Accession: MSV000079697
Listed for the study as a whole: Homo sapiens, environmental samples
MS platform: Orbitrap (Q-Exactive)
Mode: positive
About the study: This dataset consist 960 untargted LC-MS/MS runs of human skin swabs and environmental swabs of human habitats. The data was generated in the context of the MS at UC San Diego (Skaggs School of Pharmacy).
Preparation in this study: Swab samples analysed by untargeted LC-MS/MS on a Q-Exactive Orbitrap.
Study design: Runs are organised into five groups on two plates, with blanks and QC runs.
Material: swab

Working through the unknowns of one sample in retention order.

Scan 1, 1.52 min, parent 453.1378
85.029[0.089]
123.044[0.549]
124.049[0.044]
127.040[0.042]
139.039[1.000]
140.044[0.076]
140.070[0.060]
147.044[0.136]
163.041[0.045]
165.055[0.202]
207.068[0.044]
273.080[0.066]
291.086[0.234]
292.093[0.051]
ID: Tentatively Catechin 7-O-glucopyranoside, OCC1OC(Oc2cc(O)c3c(c2)OC(c2ccc(O)c(O)c2)C(O)C3)C(O)C(O)C1O or a related isomer (C21H24O11, [M+H]+). Likely class: Flavonoids. Confidence 0.50.
Annotated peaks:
m/z 291.086 C15H15O6+
m/z 165.055 C9H9O3+
m/z 147.044 C9H7O2+
m/z 139.039 C7H7O3+
m/z 123.044 C7H7O2+
m/z 85.029 C4H5O2+
Structure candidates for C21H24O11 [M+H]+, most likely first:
Catechin 7-O-glucopyranoside, OCC1OC(Oc2cc(O)c3c(c2)OC(c2ccc(O)c(O)c2)C(O)C3)C(O)C(O)C1O 50%
Catechin-5-O-glucoside, OCC1OC(Oc2cc(O)cc3c2CC(O)C(c2ccc(O)c(O)c2)O3)C(O)C(O)C1O 17%
Catechin 4'-O-glucopyranoside, OCC1OC(Oc2ccc(C3Oc4cc(O)cc(O)c4CC3O)cc2O)C(O)C(O)C1O 7%
Catechin 3'-glucoside, OCC1OC(Oc2cc(C3Oc4cc(O)cc(O)c4CC3O)ccc2O)C(O)C(O)C1O 5%
none of these 21%

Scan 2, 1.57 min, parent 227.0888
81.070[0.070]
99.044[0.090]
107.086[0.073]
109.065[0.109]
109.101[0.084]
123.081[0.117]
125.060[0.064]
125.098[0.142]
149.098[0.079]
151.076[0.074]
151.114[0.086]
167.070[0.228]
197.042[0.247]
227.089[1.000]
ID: The ion is C9H16NaO5+. Another ion of the same compound would help confirm this.

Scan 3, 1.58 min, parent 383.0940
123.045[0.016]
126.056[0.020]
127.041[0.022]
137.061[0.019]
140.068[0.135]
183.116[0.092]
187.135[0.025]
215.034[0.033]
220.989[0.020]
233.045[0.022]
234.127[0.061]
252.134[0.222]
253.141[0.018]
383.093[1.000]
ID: The ion is C15H20NaO10+. A better scan would help confirm this.

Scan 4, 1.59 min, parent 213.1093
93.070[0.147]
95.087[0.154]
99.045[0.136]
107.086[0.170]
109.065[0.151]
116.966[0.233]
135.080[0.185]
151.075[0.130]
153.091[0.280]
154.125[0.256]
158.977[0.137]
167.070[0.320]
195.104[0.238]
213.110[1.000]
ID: Ion formula probably C9H18NaO4+. This spectrum alone may not be enough to confirm it.

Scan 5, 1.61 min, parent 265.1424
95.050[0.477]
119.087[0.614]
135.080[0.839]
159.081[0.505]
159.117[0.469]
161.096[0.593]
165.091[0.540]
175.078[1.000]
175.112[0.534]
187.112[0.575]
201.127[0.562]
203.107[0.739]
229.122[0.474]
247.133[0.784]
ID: Mass differences fit H2O to 247.133, 2 H2O to 229.122, CH2O2 + H2O to 201.127. By mass alone: 159.117 C12H15+, 95.050 C6H7O+.

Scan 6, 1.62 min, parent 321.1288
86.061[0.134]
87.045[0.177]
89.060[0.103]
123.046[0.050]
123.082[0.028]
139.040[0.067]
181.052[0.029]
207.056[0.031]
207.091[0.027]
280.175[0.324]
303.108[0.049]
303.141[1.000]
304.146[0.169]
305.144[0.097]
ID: By mass alone: 89.060 C4H9O2+, 87.045 C4H7O2+, 86.061 C4H8NO+.

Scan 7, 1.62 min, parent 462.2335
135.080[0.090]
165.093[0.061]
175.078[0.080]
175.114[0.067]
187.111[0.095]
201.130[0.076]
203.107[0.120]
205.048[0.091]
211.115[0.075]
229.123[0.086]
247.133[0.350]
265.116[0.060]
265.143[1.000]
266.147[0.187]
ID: C21H36NO10+; most likely C21H32O10 as [M+NH4]+. No structure assigned. Likely class: Prenol lipids. A better scan would help confirm this. Confidence 0.90.
Annotated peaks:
m/z 265.143 C15H21O4+
m/z 247.133 C15H19O3+
m/z 229.123 C15H17O2+
m/z 203.107 C13H15O2+
m/z 187.111 C13H15O+
Structure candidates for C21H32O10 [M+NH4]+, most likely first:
dihydrophaseic acid 4-O-glucoside, CC(C=CC1(O)C2(C)COC1(C)CC(OC1OC(CO)C(O)C(O)C1O)C2)=CC(=O)O 40%
CC1C2(OC3OC(CO)C(O)C(O)C3O)CC34CC(=O)OC3(CC(O)C4C)C1(C)CO2 10%
none of these 50%

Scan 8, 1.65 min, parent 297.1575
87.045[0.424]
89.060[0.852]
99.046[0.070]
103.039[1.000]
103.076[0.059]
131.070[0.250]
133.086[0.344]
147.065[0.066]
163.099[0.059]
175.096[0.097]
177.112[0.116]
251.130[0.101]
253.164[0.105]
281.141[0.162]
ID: Reads as magnesium adduct ion (MgC17H23NO2+). Confidence 0.78.
